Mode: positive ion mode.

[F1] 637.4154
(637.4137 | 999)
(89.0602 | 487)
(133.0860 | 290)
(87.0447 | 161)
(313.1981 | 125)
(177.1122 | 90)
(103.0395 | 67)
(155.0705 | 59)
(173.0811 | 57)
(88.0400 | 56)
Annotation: Tentative composition C30H62NaO12+. This ion alone may not settle the call. Elutes at 233 s.

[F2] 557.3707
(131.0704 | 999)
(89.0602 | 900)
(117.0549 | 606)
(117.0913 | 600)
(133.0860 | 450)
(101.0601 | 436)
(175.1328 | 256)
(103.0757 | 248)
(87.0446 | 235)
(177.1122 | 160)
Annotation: By mass alone: 131.0704 C6H11O3+, 117.0549 C5H9O3+, 89.0602 C4H9O2+. Possible markers: 89.0602 (polyethylene glycol unit). No formula scored well. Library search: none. Elutes at 247 s.

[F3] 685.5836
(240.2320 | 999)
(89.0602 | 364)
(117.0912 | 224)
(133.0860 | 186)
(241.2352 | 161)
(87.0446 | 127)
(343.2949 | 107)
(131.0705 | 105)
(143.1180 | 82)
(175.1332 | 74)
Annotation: [2M+H]+ of C19H38N2O3; probably Lauramidopropyl betaine, CCCCCCCCCCCC(=O)NCCC[N+](C)(C)CC(=O)[O-] or a near isomer. This ion alone may not settle the call. Elutes at 260 s.

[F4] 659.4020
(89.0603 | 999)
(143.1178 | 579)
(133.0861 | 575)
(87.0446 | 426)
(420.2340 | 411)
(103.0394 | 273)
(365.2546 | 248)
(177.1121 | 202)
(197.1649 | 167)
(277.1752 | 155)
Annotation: By mass alone: 103.0394 C4H7O3+, 89.0603 C4H9O2+, 87.0446 C4H7O2+. Possible markers: 89.0603 (polyethylene glycol unit). No formula scored well. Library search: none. Elutes at 209 s.

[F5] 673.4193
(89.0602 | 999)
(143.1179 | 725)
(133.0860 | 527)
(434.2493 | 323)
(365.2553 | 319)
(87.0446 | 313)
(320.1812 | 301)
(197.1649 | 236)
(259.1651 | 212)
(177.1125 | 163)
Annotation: By mass alone: 89.0602 C4H9O2+, 87.0446 C4H7O2+. Possible markers: 89.0602 (polyethylene glycol unit). No formula scored well. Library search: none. Elutes at 216 s.

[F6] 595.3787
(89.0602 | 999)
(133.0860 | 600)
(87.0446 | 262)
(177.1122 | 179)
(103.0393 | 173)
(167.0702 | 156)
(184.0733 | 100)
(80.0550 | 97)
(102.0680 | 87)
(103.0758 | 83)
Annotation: By mass alone: 103.0393 C4H7O3+, 89.0602 C4H9O2+, 87.0446 C4H7O2+. Possible markers: 89.0602 (polyethylene glycol unit). No formula scored well. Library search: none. Elutes at 219 s.

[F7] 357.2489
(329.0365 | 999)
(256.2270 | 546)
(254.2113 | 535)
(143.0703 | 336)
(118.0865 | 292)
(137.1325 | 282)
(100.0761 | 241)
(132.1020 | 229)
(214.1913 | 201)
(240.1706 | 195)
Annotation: By mass alone: 137.1325 C10H17+, 118.0865 C5H12NO2+, 100.0761 C5H10NO+. No formula scored well. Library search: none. Elutes at 185 s.

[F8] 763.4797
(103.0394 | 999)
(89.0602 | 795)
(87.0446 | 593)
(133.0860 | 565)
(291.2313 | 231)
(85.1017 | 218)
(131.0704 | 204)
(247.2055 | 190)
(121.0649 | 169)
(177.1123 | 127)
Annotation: By mass alone: 103.0394 C4H7O3+, 89.0602 C4H9O2+, 87.0446 C4H7O2+. Possible markers: 89.0602 (polyethylene glycol unit). No formula scored well. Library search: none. Elutes at 325 s.

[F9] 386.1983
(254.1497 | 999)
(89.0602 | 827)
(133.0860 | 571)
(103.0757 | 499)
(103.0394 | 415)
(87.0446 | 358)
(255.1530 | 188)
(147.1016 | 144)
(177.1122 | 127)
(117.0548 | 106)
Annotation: By mass alone: 103.0757 C5H11O2+, 103.0394 C4H7O3+, 89.0602 C4H9O2+. Possible markers: 89.0602 (polyethylene glycol unit). No formula scored well. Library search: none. Elutes at 137 s.

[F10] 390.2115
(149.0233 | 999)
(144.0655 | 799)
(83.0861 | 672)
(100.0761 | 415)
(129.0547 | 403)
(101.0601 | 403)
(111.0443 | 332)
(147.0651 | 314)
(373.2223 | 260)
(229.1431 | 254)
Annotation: Fragment formulas: 149.0233 C8H5O3+, 144.0655 C6H10NO3+, 100.0761 C5H10NO+, 83.0861 C6H11+. Likely formula C18H31NO8 ([M+H]+, ion C18H32NO8+). Elutes at 218 s.

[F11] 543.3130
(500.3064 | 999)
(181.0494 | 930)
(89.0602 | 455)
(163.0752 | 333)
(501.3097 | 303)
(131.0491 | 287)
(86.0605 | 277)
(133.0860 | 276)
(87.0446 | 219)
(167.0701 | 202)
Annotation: By mass alone: 89.0602 C4H9O2+, 87.0446 C4H7O2+, 86.0605 C4H8NO+. Possible markers: 89.0602 (polyethylene glycol unit). No formula scored well. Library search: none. Elutes at 136 s.

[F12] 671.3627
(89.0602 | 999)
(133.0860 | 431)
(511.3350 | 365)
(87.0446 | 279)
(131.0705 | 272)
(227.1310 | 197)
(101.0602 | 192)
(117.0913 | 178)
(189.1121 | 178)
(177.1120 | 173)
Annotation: By mass alone: 131.0705 C6H11O3+, 89.0602 C4H9O2+, 87.0446 C4H7O2+. Possible markers: 89.0602 (polyethylene glycol unit). No formula scored well. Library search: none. Elutes at 270 s.

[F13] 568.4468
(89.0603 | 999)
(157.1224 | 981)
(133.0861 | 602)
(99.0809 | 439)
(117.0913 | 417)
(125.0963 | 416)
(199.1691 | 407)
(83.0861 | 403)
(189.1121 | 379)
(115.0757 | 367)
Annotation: By mass alone: 117.0913 C6H13O2+, 99.0809 C6H11O+, 89.0603 C4H9O2+. Possible markers: 89.0603 (polyethylene glycol unit). No formula scored well. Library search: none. Elutes at 305 s.

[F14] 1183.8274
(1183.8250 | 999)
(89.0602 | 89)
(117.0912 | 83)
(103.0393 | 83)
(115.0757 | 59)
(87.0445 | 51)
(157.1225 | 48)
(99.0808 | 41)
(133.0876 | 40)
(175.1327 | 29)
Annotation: By mass alone: 117.0912 C6H13O2+, 103.0393 C4H7O3+, 89.0602 C4H9O2+. Possible markers: 89.0602 (polyethylene glycol unit). No formula scored well. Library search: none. Elutes at 369 s.

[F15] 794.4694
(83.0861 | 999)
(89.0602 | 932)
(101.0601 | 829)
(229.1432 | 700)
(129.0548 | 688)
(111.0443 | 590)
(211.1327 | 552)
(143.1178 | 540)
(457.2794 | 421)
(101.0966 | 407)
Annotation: By mass alone: 101.0601 C5H9O2+, 89.0602 C4H9O2+, 83.0861 C6H11+. Possible markers: 89.0602 (polyethylene glycol unit). No formula scored well. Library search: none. Elutes at 295 s.

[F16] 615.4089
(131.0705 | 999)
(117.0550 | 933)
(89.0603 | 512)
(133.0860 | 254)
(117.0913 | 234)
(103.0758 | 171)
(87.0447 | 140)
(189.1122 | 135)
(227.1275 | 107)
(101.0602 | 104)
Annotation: Formula candidates: C33H59O10+, score 0.61. If right, neutral C33H58O10, [M+H]+. Assuming C33H59O10+: assigned ions: 131.0705 C6H11O3+, 117.0913 C6H13O2+, 117.0550 C5H9O3+, 89.0603 C4H9O2+. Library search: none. Elutes at 260 s.

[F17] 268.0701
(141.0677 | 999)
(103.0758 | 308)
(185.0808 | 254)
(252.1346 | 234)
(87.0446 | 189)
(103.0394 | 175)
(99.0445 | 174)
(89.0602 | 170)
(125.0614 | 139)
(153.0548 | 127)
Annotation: By mass alone: 103.0758 C5H11O2+, 103.0394 C4H7O3+, 87.0446 C4H7O2+. No formula scored well. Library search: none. Elutes at 114 s.

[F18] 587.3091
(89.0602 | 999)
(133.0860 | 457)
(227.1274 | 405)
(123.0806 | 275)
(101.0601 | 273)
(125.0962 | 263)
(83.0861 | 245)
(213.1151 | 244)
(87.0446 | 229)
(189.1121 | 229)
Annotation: Tentative composition C29H47O12+. A better scan would help confirm this. Elutes at 279 s.

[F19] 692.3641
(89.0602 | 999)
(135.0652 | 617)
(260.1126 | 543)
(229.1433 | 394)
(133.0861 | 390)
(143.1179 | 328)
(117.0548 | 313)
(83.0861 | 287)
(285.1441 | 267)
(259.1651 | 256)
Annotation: By mass alone: 117.0548 C5H9O3+, 89.0602 C4H9O2+, 83.0861 C6H11+. Possible markers: 89.0602 (polyethylene glycol unit). No formula scored well. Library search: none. Elutes at 245 s.

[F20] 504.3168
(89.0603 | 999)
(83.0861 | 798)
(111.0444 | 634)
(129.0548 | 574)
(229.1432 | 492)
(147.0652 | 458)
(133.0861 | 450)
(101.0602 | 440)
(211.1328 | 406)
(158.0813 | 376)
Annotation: Formula candidates: C25H46NO9+, score 0.80. Assuming C25H46NO9+: fragments: 229.1432 C12H21O4+, 147.0652 C6H11O4+, 129.0548 C6H9O3+, 111.0444 C6H7O2+, 89.0603 C4H9O2+, 83.0861 C6H11+. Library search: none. Elutes at 271 s.

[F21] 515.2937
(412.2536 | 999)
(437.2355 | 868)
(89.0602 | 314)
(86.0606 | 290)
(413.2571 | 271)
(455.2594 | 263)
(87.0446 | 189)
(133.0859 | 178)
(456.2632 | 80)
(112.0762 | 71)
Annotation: By mass alone: 89.0602 C4H9O2+, 87.0446 C4H7O2+, 86.0606 C4H8NO+. Possible markers: 89.0602 (polyethylene glycol unit). No formula scored well. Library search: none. Elutes at 120 s.

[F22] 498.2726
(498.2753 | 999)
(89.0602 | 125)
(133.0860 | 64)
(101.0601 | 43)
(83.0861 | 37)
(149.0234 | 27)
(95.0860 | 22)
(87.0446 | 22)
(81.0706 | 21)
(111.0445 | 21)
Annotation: By mass alone: 101.0601 C5H9O2+, 89.0602 C4H9O2+, 83.0861 C6H11+. Possible markers: 89.0602 (polyethylene glycol unit). Formula candidates: C22H44NO9S+, score 0.20. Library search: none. Elutes at 281 s.

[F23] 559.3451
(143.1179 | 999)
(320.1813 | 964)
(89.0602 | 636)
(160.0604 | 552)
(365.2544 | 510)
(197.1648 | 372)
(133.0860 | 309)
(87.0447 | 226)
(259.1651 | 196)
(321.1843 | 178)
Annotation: By mass alone: 89.0602 C4H9O2+, 87.0447 C4H7O2+. Possible markers: 89.0602 (polyethylene glycol unit). No formula scored well. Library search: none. Elutes at 196 s.

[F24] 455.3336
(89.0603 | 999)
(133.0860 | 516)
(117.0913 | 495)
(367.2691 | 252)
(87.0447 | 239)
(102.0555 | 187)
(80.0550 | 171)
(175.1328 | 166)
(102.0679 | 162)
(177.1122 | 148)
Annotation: By mass alone: 117.0913 C6H13O2+, 89.0603 C4H9O2+, 87.0447 C4H7O2+. Possible markers: 89.0603 (polyethylene glycol unit). No formula scored well. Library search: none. Elutes at 203 s.

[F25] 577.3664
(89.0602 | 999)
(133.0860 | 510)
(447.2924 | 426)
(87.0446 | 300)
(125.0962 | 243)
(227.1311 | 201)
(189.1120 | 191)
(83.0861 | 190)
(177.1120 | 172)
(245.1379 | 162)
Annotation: By mass alone: 125.0962 C8H13O+, 89.0602 C4H9O2+, 87.0446 C4H7O2+. Possible markers: 89.0602 (polyethylene glycol unit). No formula scored well. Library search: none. Elutes at 250 s.

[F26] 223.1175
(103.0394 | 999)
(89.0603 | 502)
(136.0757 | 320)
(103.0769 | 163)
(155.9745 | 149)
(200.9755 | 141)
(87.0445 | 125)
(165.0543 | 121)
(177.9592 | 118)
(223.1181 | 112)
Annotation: Ion formula C9H19O6+; adduct and structure open. A better scan would help confirm this. Elutes at 76 s.

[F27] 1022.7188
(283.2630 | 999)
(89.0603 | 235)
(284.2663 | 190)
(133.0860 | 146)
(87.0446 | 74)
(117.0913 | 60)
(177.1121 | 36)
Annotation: Main product ions: 283.2630 C18H35O2+, 89.0603 C4H9O2+. Likely formula C50H100O19 ([M+NH4]+, ion C50H104NO19+). Elutes at 347 s.
Chance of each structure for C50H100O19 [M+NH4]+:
CCCCCCCCCCCCCCCC(=O)OCCOCCOCCOCCOCCOCCOCCOCCOCCOCCOCCOCCOCCOCCOCCOCCOCCO (in silico), p=18%
other, p=82%

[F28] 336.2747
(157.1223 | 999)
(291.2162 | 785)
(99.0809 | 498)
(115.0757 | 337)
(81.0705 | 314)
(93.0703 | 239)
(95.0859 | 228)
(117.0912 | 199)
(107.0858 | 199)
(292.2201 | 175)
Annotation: Tentative composition C17H38NO5+. The call may need more than this one scan. Elutes at 223 s.

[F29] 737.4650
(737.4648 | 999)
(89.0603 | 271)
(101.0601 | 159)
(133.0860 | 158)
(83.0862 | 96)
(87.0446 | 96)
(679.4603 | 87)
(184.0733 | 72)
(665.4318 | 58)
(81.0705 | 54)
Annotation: By mass alone: 101.0601 C5H9O2+, 89.0603 C4H9O2+, 83.0862 C6H11+. Possible markers: 89.0603 (polyethylene glycol unit). No formula scored well. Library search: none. Elutes at 291 s.

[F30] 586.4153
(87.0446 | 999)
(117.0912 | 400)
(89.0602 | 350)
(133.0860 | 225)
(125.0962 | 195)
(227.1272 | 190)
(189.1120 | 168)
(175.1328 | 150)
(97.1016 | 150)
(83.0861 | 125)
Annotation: Fragment formulas: 227.1272 C12H19O4+, 189.1120 C9H17O4+, 125.0962 C8H13O+, 117.0912 C6H13O2+, 89.0602 C4H9O2+, 87.0446 C4H7O2+. Tentative composition C28H60NO11+. Elutes at 294 s.

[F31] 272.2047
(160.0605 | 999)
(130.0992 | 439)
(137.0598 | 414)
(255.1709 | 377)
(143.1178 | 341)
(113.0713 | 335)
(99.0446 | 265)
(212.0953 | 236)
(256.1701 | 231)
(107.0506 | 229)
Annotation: No formula scored well. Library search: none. Elutes at 96 s.

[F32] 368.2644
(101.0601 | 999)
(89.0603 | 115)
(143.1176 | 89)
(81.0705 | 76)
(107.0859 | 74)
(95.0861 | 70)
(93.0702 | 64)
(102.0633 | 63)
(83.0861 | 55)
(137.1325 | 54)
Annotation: Tentative composition C17H38NO7+. This ion alone may not settle the call. Elutes at 222 s.

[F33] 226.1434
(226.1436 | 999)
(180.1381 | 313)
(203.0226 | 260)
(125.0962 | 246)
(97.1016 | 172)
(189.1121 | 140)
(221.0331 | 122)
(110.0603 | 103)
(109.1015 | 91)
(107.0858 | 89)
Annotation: Precursor loses CH2O2 to 180.1381, C5H7NO3 to 97.1016. Main product ions: 180.1381 C11H18NO+, 125.0962 C8H13O+. Likely formula C12H19NO3 ([M+H]+, ion C12H20NO3+). Elutes at 238 s.

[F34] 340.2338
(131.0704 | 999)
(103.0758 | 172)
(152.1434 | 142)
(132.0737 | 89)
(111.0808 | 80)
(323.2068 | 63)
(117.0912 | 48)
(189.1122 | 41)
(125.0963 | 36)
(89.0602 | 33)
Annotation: By mass alone: 131.0704 C6H11O3+, 111.0808 C7H11O+, 103.0758 C5H11O2+. No formula scored well. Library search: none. Elutes at 179 s.

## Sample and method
Listed for the study as a whole: Homo sapiens, environmental samples
Acquired on: Orbitrap (Q-Exactive)
Study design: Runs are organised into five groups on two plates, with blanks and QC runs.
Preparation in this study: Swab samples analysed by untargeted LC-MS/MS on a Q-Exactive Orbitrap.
Material: swab
Repository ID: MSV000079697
